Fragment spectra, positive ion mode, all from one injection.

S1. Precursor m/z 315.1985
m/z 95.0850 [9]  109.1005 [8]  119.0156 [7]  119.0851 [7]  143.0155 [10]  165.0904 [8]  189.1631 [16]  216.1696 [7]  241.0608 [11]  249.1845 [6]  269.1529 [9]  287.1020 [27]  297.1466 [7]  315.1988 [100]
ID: Low-mass fragments fit 109.1005 C8H13+, 95.0850 C7H11+. No formula scored well. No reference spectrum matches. RT 309 s.

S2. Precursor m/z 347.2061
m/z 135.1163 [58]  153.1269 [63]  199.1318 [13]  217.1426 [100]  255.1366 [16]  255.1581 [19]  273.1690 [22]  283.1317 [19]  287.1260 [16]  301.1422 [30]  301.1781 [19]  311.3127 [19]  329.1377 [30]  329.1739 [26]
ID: Ion formula probably C17H31O7+. RT 311 s.
Fragment ions: m/z 273.1690 C14H25O5+ loss of C3H6O2 | m/z 255.1581 C14H23O4+ loss of C3H8O3 | m/z 217.1426 C11H21O4+ | m/z 199.1318 C11H19O3+ | m/z 153.1269 C10H17O+ | m/z 135.1163 C10H15+
Possible structures (probability): dhas#18, CC(CC(O)CCCCC(O)CC(=O)O)OC1OC(C)C(O)CC1O as [M+H-H2O]+: 0.09 | bkos#18, CC1OC(OCCCCCCCCC(=O)CC(=O)O)C(O)CC1O as [M+H]+: 0.06 | bkas#18, CC(CCCCCCC(=O)CC(=O)O)OC1OC(C)C(O)CC1O as [M+H]+: 0.04 | something else: 0.81

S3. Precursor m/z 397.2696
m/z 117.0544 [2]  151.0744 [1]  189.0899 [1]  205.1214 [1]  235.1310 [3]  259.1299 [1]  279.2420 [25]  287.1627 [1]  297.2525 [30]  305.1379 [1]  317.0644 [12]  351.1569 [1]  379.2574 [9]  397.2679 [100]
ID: Ion formula probably C21H37N2O5+. This scan alone may not settle the call. RT 314 s.
Fragment ions: m/z 397.2679 precursor | m/z 379.2574 C21H35N2O4+ loss of H2O | m/z 297.2525 C17H33N2O2+ | m/z 287.1627 C18H23O3+ | m/z 279.2420 C17H31N2O+ | m/z 235.1310 C14H19O3+ | m/z 117.0544 C5H9O3+

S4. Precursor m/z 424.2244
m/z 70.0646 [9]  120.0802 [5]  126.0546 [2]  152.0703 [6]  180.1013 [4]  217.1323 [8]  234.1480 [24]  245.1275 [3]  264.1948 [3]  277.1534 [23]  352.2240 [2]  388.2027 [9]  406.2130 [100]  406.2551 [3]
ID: Mass differences fit H2O to 406.2130. Low-mass fragments fit 152.0703 C8H10NO2+, 120.0802 C8H10N+, 70.0646 C4H8N+. No formula scored well. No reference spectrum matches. RT 314 s.

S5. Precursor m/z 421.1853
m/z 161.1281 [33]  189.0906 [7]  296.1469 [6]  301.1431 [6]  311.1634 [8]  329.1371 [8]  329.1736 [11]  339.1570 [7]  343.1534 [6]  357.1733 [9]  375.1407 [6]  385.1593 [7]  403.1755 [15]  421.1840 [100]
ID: C22H29O8+; most likely C22H28O8 as [M+H]+. No structure assigned. RT 316 s.
Fragment ions: m/z 421.1840 precursor | m/z 343.1534 C20H23O5+ loss of C2H6O3 | m/z 339.1570 C21H23O4+ loss of CH6O4 | m/z 329.1736 C20H25O4+ loss of C2H4O4 | m/z 329.1371 C19H21O5+ loss of C3H8O3 | m/z 311.1634 C20H23O3+ | m/z 301.1431 C18H21O4+ | m/z 189.0906 C12H13O2+

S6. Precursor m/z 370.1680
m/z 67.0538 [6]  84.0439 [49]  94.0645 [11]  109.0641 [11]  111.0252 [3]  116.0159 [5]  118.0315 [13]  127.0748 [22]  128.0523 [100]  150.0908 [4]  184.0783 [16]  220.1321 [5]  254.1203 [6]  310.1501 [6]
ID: C18H28NO5S+; most likely C18H27NO5S as [M+H]+. No structure assigned. RT 317 s.
Fragment ions: m/z 254.1203 C13H20NO2S+ | m/z 220.1321 C13H18NO2+ | m/z 184.0783 C9H14NOS+ | m/z 128.0523 C6H10NS+ | m/z 127.0748 C7H11O2+ | m/z 118.0315 C4H8NOS+ | m/z 116.0159 C4H6NOS+ | m/z 109.0641 C7H9O+ | m/z 94.0645 C6H8N+ | m/z 84.0439 C4H6NO+ | m/z 67.0538 C5H7+

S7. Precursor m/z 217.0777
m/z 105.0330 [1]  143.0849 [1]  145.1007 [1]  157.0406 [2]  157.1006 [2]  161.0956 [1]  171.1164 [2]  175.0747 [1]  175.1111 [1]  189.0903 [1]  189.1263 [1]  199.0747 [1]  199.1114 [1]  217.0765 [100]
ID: Ion formula probably C13H14OP+. The call may need more than this one scan. RT 320 s.

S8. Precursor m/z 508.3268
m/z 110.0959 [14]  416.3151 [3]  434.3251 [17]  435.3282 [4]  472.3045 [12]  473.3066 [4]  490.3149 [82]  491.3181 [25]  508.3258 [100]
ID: C28H46NO7+; most likely C28H45NO7 as [M+H]+. No structure assigned. RT 326 s.
Fragment ions: m/z 508.3258 precursor | m/z 490.3149 C28H44NO6+ loss of H2O | m/z 472.3045 C28H42NO5+ loss of 2 H2O | m/z 434.3251 C26H44NO4+ loss of C2H2O3 | m/z 110.0959 C7H12N+

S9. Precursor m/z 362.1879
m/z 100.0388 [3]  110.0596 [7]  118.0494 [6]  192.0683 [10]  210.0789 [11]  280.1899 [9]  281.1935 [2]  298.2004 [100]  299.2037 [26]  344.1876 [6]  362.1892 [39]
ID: Low-mass fragments fit 118.0494 C4H8NO3+, 110.0596 C6H8NO+. No formula scored well. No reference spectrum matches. RT 326 s.

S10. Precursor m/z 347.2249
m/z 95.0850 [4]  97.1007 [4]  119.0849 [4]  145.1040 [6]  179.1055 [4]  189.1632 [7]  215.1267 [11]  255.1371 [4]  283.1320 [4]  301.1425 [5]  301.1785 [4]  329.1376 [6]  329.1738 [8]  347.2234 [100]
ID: Low-mass fragments fit 119.0849 C9H11+, 97.1007 C7H13+, 95.0850 C7H11+. No formula scored well. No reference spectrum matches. RT 326 s.

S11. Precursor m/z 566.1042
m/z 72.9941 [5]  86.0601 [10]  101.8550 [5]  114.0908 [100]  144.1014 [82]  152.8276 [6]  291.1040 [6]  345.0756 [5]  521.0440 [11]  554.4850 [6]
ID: Mass differences fit C2H7N to 521.0440. Low-mass fragments fit 144.1014 C7H14NO2+, 114.0908 C6H12NO+, 86.0601 C4H8NO+. Formula candidates: C29H21NNaO10+ 0.14. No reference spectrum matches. RT 327 s.

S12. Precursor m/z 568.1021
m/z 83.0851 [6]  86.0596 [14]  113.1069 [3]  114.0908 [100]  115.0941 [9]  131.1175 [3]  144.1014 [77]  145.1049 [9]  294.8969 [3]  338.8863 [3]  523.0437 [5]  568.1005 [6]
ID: Low-mass fragments fit 144.1014 C7H14NO2+, 114.0908 C6H12NO+, 86.0596 C4H8NO+, 83.0851 C6H11+. No formula scored well. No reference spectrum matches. RT 328 s.

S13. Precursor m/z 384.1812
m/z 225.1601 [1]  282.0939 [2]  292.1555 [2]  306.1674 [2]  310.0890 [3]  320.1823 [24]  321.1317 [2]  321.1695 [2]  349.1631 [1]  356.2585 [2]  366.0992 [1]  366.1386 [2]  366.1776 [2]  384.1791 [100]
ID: Ion formula probably C17H31NNaO5S+. This ion alone may not settle the call. RT 330 s.
Fragment ions: m/z 384.1791 precursor | m/z 320.1823 C16H27NNaO4+ loss of CH4OS | m/z 306.1674 C15H25NNaO4+ loss of C2H6OS | m/z 292.1555 C13H26NO4S+ loss of C4H5NaO

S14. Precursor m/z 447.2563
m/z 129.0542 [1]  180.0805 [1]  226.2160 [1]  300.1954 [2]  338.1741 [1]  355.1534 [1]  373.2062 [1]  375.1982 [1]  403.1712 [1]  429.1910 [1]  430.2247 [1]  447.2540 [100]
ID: Ion formula C20H40NaO9+; adduct and structure open. This ion alone may not settle the call. RT 331 s.

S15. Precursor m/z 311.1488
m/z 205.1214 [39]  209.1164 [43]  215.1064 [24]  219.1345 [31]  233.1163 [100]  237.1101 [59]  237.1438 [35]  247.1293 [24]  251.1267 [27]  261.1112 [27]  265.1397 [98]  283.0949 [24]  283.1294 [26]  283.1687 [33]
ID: Mass differences fit C2H4O2 to 251.1267. No formula scored well. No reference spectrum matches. RT 333 s.

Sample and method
Source given for the study: environmental samples
Instrument: LTQ Orbitrap Elite
Study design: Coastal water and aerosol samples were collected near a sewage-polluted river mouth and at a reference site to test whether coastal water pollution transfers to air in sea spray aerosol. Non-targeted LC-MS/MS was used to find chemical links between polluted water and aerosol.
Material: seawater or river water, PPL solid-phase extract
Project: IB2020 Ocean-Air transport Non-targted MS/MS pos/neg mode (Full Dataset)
